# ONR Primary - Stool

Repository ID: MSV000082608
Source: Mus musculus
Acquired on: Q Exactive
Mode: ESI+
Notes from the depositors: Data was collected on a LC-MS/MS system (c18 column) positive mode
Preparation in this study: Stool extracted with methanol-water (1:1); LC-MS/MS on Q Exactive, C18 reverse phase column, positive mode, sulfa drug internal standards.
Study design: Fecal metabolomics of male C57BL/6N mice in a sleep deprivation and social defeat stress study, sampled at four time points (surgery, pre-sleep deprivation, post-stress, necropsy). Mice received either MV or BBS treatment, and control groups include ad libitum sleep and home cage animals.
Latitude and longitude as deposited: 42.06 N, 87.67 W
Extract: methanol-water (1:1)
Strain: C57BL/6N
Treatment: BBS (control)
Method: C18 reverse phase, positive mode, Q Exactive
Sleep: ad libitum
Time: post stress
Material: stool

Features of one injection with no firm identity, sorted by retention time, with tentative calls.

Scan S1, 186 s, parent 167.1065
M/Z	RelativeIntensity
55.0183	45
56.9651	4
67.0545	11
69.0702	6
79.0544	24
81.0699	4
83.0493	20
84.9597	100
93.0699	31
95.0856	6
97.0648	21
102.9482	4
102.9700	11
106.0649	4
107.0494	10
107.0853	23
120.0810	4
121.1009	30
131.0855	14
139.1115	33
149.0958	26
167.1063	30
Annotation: Ion formula C10H15O2+; adduct and structure open. Estimated probability 0.99.
Fragment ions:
55.0183 = C3H3O+
67.0545 = C5H7+
69.0702 = C5H9+
79.0544 = C6H7+
81.0699 = C6H9+
83.0493 = C5H7O+
93.0699 = C7H9+
95.0856 = C7H11+
97.0648 = C6H9O+
107.0494 = C7H7O+
107.0853 = C8H11+
121.1009 = C9H13+
131.0855 = C10H11+
139.1115 = C9H15O+
149.0958 = C10H13O+
167.1063 = precursor

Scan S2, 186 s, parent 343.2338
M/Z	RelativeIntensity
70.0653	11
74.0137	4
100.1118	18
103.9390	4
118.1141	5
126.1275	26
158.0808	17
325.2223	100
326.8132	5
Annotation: Precursor loses H2O to 325.2223. Ranked ion formulas (unconfirmed): C16H31N4O4+, score 0.84. Top candidate: [M+H]+ of C16H30N4O4. Assuming C16H31N4O4+: fragments: 325.2223 C16H29N4O3+, 158.0808 C7H12NO3+, 126.1275 C8H16N+, 100.1118 C6H14N+, 70.0653 C4H8N+.

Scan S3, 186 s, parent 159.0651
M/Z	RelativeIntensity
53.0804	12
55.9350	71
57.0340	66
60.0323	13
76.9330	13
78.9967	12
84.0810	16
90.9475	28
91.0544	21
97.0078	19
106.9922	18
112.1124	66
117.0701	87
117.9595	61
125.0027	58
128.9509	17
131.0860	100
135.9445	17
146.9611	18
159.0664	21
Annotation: Fragments with one fitting formula: 91.0544 C7H7+. Often a marker: 91.0544 (benzyl or tropylium); isomers are possible.

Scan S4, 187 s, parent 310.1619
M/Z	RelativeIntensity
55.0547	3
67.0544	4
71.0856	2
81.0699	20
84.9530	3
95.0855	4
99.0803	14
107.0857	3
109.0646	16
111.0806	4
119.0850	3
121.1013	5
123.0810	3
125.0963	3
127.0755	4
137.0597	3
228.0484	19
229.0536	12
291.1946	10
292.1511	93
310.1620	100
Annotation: Ion C14H25NNaO5+, likely [M+Na]+ of C14H25NO5; structure open. This ion alone may not settle the call. Estimated probability 0.89.
Fragment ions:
67.0544 = C5H7+
81.0699 = C6H9+
95.0855 = C7H11+
99.0803 = C6H11O+
109.0646 = C7H9O+
111.0806 = C7H11O+
121.1013 = C9H13+
292.1511 = C14H23NNaO4+
310.1620 = precursor

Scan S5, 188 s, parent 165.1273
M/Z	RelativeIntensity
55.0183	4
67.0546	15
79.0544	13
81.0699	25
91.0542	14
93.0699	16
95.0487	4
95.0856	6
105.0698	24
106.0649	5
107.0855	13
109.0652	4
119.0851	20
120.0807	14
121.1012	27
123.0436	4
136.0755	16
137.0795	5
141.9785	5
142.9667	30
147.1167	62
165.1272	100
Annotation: Precursor loses H2O to 147.1167, C2H6O to 119.0851. Fragments with one fitting formula: 147.1167 C11H15+, 121.1012 C9H13+, 120.0807 C8H10N+, 119.0851 C9H11+, 109.0652 C7H9O+, 107.0855 C8H11+, 106.0649 C7H8N+, 105.0698 C8H9+, 95.0856 C7H11+, 95.0487 C6H7O+, 93.0699 C7H9+, 91.0542 C7H7+, 81.0699 C6H9+, 79.0544 C6H7+, 67.0546 C5H7+. Often a marker: 120.0807 (phenylalanine immonium), 91.0542 (benzyl or tropylium); isomers are possible.

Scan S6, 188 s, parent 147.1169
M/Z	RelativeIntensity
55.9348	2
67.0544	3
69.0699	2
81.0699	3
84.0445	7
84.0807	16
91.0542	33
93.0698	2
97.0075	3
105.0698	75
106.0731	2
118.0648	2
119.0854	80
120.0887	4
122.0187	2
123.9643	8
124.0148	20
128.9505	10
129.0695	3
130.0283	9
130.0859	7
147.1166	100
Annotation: Precursor loses C2H4 to 119.0854, C3H6 to 105.0698, C4H8 to 91.0542. Fragments with one fitting formula: 119.0854 C9H11+, 105.0698 C8H9+, 91.0542 C7H7+. Often a marker: 91.0542 (benzyl or tropylium); isomers are possible.

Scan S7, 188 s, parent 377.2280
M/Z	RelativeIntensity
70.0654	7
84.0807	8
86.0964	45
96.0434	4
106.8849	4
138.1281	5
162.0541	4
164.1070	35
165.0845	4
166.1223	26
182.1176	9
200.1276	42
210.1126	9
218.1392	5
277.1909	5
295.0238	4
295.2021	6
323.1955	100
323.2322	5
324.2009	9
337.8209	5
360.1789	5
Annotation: Ion C17H33N2O7+, likely [M+H]+ of C17H32N2O7; structure open. Estimated probability 0.86.
Fragment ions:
70.0654 = C4H8N+
84.0807 = C5H10N+
86.0964 = C5H12N+
96.0434 = C5H6NO+
138.1281 = C9H16N+
162.0541 = C9H8NO2+
164.1070 = C10H14NO+
166.1223 = C10H16NO+
182.1176 = C10H16NO2+
200.1276 = C10H18NO3+
218.1392 = C10H20NO4+
277.1909 = C16H25N2O2+
295.2021 = C16H27N2O3+
323.1955 = C17H27N2O4+

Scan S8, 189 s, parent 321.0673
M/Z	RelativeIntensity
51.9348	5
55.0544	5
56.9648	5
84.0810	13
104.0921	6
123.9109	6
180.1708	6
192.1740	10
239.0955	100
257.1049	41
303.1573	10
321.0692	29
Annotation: Fragments with one fitting formula: 84.0810 C5H10N+, 55.0544 C4H7+.

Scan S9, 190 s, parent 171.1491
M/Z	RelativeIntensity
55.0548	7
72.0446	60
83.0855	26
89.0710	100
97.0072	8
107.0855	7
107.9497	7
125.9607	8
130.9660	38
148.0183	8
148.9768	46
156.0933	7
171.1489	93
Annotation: Tentatively 3-Cyclohexyl-1,1-dimethylurea, CN(C)C(=O)NC1CCCCC1 (C9H18N2O, [M+H]+). Estimated probability 0.59.
Possible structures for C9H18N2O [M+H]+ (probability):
3-Cyclohexyl-1,1-dimethylurea, CN(C)C(=O)NC1CCCCC1 (59%)
something else (41%)
Fragment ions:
55.0548 = C4H7+
72.0446 = C3H6NO+
83.0855 = C6H11+
89.0710 = C3H9N2O+
107.0855 = C8H11+
171.1489 = precursor

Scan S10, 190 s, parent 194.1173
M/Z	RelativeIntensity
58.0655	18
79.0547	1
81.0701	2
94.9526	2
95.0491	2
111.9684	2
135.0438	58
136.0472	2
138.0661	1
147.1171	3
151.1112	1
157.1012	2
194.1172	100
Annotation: [M]+ of C11H16NO2; a weak lead is (4-carboxyphenyl)methyl-trimethylazanium, C[N+](C)(C)Cc1ccc(C(=O)O)cc1 or something close to it. Estimated probability 0.52.
Possible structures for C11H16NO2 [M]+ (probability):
(4-carboxyphenyl)methyl-trimethylazanium, C[N+](C)(C)Cc1ccc(C(=O)O)cc1 (49%)
(3-carboxyphenyl)methyl-trimethylazanium, C[N+](C)(C)Cc1cccc(C(=O)O)c1 (6%)
something else (45%)
Fragment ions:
58.0655 = C3H8N+
95.0491 = C6H7O+
135.0438 = C8H7O2+
194.1172 = precursor

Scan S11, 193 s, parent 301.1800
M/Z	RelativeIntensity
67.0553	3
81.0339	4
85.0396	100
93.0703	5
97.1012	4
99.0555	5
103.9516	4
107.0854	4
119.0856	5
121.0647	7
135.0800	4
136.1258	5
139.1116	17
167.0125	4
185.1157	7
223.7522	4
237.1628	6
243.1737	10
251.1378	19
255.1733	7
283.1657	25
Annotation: Fragments with one fitting formula: 139.1116 C9H15O+, 121.0647 C8H9O+, 93.0703 C7H9+, 85.0396 C3H5N2O+.

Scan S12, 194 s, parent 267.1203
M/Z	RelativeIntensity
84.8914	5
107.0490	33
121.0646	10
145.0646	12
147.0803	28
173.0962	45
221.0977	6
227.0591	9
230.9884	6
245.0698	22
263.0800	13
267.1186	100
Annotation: No annotation.

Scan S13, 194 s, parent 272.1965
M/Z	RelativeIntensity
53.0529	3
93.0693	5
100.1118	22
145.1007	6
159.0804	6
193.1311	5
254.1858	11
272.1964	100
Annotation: Ion formula probably C13H26N3O3+. This scan alone may not settle the call. Estimated probability 0.81.
Fragment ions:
93.0693 = C7H9+
100.1118 = C6H14N+
145.1007 = C11H13+
254.1858 = C13H24N3O2+
272.1964 = precursor

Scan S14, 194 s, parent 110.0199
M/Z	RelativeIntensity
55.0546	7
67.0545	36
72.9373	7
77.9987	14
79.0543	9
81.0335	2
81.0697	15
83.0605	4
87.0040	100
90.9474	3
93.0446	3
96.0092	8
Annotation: Probably not a sample metabolite as such: magnesium adduct ion, MgC2H4N3O+. This scan alone may not settle the call. Estimated probability 0.90.

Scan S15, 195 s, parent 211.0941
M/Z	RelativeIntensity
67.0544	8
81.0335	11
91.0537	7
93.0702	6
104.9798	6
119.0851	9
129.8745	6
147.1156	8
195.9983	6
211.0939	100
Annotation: Ion C9H16NaO4+, likely [M+Na]+ of C9H16O4; structure open. This scan alone may not settle the call. Estimated probability 0.84.
Fragment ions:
67.0544 = C5H7+
81.0335 = C5H5O+
91.0537 = C7H7+
93.0702 = C7H9+
119.0851 = C9H11+
211.0939 = precursor
